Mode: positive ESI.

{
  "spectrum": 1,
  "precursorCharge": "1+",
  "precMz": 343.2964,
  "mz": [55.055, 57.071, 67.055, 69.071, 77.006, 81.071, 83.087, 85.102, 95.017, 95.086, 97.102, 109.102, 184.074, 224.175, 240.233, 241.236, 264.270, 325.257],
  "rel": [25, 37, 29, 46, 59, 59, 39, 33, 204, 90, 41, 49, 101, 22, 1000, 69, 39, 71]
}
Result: Composition C19H39N2O3+; not identified further. RT 139 s.

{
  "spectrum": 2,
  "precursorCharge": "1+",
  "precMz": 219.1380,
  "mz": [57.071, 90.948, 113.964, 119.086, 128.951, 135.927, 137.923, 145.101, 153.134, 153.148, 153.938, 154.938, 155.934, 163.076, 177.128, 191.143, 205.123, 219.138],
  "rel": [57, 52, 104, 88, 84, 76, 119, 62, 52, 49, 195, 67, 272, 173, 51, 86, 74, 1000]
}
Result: Best ion formula, uncertain: C14H19O2+. The call may need more than this one scan. RT 142 s.

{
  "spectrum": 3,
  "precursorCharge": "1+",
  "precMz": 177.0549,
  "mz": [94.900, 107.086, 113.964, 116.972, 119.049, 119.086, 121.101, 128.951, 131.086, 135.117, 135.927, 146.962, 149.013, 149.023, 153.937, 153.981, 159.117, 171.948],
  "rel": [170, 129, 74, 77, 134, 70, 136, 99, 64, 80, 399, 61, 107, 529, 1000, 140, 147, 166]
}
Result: Best ion formula, uncertain: C10H9O3+. Some main peaks are unassigned, so the spectrum may be mixed. RT 143 s.

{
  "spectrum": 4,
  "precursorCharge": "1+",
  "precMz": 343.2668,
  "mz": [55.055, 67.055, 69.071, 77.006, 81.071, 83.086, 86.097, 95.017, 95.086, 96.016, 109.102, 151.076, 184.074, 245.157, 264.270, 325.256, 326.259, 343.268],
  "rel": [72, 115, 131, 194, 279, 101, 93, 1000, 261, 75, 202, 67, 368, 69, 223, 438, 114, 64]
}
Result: Small ions: 109.102 C8H13+, 95.086 C7H11+, 86.097 C5H12N+, 83.086 C6H11+, 81.071 C6H9+, 67.055 C5H7+. RT 144 s.

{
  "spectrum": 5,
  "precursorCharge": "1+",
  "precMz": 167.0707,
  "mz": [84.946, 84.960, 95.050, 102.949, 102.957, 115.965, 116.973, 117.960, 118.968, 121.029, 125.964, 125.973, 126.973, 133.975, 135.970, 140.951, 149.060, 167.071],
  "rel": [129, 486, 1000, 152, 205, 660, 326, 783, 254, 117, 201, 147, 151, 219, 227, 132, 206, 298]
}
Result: Composition C9H11O3+; not identified further. Possibly formed in the source. Some main peaks are unassigned, so the spectrum may be mixed. RT 147 s.

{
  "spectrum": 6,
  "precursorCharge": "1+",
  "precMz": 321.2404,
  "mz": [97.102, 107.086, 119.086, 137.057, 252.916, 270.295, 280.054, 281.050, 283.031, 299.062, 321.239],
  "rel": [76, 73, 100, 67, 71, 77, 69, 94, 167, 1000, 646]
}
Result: Reads as siloxane background ion. (p = 0.95). RT 153 s.

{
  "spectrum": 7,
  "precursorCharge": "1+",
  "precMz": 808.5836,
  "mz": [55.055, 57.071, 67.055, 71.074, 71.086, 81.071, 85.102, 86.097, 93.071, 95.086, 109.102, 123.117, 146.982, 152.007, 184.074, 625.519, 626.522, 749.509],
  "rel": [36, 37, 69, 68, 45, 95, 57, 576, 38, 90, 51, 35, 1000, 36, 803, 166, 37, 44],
  "ann": ["", "", "C5H7+", "", "C5H11+", "C6H9+", "C6H13+", "C5H12N+", "", "C7H11+", "C8H13+", "", "C2H5NaO4P+", "", "", "", "", ""]
}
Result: Best ion formula, uncertain: C44H84NNaO8P+. (p = 0.52). RT 165 s.

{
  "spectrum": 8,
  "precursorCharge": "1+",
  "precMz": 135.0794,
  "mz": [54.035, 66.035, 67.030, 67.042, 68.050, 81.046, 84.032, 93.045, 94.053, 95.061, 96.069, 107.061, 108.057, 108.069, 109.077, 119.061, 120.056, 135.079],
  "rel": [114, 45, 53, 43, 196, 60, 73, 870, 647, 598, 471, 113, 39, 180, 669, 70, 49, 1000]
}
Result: Losses from the precursor: HCN to 108.069. Small ions: 120.056 C6H6N3+, 119.061 C7H7N2+, 107.061 C6H7N2+, 95.061 C5H7N2+, 93.045 C5H5N2+, 81.046 C4H5N2+, 68.050 C4H6N+, 67.030 C3H3N2+, 66.035 C4H4N+. RT 321 s.

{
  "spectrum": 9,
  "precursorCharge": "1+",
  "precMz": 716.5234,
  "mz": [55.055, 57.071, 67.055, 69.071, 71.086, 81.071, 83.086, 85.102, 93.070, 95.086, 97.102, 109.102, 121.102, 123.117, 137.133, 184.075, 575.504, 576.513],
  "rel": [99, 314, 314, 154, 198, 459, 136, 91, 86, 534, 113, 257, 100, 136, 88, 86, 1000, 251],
  "ann": ["C4H7+", "C4H9+", "C5H7+", "C5H9+", "C5H11+", "C6H9+", "C6H11+", "C6H13+", "C7H9+", "C7H11+", "C7H13+", "C8H13+", "C9H13+", "C9H15+", "C10H17+", "C5H15NO4P+", "", "C33H71NO4P+"]
}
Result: Composition C39H75NO8P+; not identified further. Likely class: Glycerophospholipids. (p = 1.00). RT 350 s.

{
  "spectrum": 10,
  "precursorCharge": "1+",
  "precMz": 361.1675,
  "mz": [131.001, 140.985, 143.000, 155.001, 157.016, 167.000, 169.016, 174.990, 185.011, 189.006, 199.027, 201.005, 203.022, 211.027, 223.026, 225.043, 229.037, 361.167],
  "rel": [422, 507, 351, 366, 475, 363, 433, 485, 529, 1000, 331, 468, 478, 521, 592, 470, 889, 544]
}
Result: Reads as metal adduct ion. (p = 0.87). RT 359 s.

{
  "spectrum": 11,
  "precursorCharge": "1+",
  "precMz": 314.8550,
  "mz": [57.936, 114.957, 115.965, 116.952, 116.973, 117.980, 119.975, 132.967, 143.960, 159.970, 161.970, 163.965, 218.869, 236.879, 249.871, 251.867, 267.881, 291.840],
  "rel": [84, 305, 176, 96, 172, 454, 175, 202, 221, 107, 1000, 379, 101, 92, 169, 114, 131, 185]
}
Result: Reads as inorganic or metal-containing ion. (p = 0.80). RT 361 s.

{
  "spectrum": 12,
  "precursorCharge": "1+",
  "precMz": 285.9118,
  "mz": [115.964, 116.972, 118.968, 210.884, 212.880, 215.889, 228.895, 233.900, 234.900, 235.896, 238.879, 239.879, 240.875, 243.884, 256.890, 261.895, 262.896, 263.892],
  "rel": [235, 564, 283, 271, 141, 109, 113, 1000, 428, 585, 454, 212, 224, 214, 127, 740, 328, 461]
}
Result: Reads as inorganic or metal-containing ion. (p = 0.80). RT 365 s.

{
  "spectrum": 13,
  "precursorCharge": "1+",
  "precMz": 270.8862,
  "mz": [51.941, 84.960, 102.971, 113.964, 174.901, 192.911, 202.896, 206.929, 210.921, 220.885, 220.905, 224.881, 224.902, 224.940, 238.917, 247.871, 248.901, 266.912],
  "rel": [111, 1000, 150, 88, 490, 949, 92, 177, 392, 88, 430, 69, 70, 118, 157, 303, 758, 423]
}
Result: Reads as inorganic or metal-containing ion. (p = 0.80). RT 378 s.

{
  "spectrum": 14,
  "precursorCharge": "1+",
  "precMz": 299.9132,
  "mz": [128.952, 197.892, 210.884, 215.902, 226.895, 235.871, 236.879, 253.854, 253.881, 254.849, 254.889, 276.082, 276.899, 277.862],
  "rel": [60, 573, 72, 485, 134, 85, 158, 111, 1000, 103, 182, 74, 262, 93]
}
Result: Reads as inorganic or metal-containing ion. (p = 0.80). RT 408 s.

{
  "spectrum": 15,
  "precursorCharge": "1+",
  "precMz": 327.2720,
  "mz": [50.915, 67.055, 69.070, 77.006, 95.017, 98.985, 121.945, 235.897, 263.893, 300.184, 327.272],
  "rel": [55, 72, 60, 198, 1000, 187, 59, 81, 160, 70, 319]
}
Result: Small ions: 69.070 C5H9+, 67.055 C5H7+. RT 622 s.

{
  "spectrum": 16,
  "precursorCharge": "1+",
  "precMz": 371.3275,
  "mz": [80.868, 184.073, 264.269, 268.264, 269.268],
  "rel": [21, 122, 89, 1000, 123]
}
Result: Composition C21H43N2O3+; not identified further. RT 625 s.

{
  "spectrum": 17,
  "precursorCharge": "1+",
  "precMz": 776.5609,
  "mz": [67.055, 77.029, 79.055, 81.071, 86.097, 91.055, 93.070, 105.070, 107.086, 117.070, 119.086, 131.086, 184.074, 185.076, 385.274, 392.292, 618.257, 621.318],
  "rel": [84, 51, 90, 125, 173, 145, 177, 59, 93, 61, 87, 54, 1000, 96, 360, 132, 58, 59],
  "ann": ["C5H7+", "", "C6H7+", "C6H9+", "C5H12N+", "C7H7+", "C7H9+", "C8H9+", "C8H11+", "C9H9+", "C9H11+", "C10H11+", "C5H15NO4P+", "", "C18H42O6P+", "", "", ""]
}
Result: Best ion formula, uncertain: C45H79NO7P+. Likely class: Glycerophospholipids. (p = 0.85). RT 628 s.

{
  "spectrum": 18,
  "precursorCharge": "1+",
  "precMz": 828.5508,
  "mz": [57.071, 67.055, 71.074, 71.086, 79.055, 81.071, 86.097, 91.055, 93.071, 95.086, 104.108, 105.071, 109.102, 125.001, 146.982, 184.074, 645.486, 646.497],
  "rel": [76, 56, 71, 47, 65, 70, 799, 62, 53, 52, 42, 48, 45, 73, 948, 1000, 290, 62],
  "ann": ["C4H9+", "C5H7+", "", "C5H11+", "C6H7+", "C6H9+", "C5H12N+", "C7H7+", "C7H9+", "C7H11+", "C5H14NO+", "C8H9+", "C8H13+", "", "C2H5NaO4P+", "", "C34H71NaO7P+", ""]
}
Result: Best ion formula, uncertain: C46H80NNaO8P+. Likely class: Glycerophospholipids. (p = 0.85). RT 632 s.

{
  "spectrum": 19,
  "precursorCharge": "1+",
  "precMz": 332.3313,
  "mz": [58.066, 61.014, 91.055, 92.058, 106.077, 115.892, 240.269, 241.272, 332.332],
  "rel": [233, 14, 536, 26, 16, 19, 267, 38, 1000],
  "ann": ["C3H8N+", "", "C7H7+", "", "", "", "", "", "precursor"]
}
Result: [M]+ of C23H42N; a weak lead is Benzyl-dimethyl-tetradecylammonium, CCCCCCCCCCCCCC[N+](C)(C)Cc1ccccc1 or something close to it. The call may need more than this one scan. (p = 0.60). RT 632 s.
Chance of each structure for C23H42N [M]+: Benzyl-dimethyl-tetradecylammonium, CCCCCCCCCCCCCC[N+](C)(C)Cc1ccccc1: 60%; other: 40%

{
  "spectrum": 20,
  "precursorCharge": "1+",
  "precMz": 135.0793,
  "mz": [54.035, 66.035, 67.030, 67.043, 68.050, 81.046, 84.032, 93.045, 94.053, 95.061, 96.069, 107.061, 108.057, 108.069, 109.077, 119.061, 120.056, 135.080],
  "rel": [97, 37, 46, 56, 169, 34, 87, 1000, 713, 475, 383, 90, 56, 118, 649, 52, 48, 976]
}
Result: Losses from the precursor: HCN to 108.069. Small ions: 119.061 C7H7N2+, 108.057 C5H6N3+, 107.061 C6H7N2+, 95.061 C5H7N2+, 93.045 C5H5N2+, 68.050 C4H6N+. RT 682 s.

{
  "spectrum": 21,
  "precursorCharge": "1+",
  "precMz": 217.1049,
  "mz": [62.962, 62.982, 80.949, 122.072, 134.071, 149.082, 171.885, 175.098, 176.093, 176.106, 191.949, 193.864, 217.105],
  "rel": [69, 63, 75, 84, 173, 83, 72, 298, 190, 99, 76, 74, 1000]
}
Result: Small ions: 149.082 C6H13O4+, 122.072 C6H8N3+. RT 822 s.

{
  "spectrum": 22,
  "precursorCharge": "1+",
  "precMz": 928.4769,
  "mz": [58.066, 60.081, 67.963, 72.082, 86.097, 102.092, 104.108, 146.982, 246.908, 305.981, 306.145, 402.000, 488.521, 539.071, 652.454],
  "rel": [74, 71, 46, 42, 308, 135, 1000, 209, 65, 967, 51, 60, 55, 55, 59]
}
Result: Small ions: 104.108 C5H14NO+, 102.092 C5H12NO+, 86.097 C5H12N+, 60.081 C3H10N+, 58.066 C3H8N+. RT 827 s.

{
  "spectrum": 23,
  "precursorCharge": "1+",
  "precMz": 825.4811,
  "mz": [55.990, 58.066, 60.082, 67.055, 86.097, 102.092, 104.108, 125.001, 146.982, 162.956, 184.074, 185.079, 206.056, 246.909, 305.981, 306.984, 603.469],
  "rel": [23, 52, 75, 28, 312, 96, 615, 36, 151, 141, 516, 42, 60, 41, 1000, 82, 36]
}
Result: Small ions: 104.108 C5H14NO+, 102.092 C5H12NO+, 86.097 C5H12N+. RT 834 s.

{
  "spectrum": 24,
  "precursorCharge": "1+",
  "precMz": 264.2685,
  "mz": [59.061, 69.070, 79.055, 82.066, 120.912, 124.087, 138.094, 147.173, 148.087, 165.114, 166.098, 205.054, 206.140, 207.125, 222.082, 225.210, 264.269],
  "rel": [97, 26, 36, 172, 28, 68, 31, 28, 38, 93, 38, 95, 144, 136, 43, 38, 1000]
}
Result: Small ions: 82.066 C5H8N+, 79.055 C6H7+, 69.070 C5H9+, 59.061 C2H7N2+. RT 834 s.

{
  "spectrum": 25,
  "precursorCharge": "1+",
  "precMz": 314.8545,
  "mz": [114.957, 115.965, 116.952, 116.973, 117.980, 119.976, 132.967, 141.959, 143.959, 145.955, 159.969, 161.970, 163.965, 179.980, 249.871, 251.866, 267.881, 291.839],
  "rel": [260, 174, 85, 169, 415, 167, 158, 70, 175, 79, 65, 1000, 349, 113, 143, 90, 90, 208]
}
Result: Reads as inorganic or metal-containing ion. (p = 0.80). RT 840 s.

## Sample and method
Acquired on: Q Exactive
Run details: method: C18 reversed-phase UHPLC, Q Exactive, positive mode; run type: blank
Project: Lab Serum Samples - No Phree Kit 020520
Keywords: mouse, serum
Accession: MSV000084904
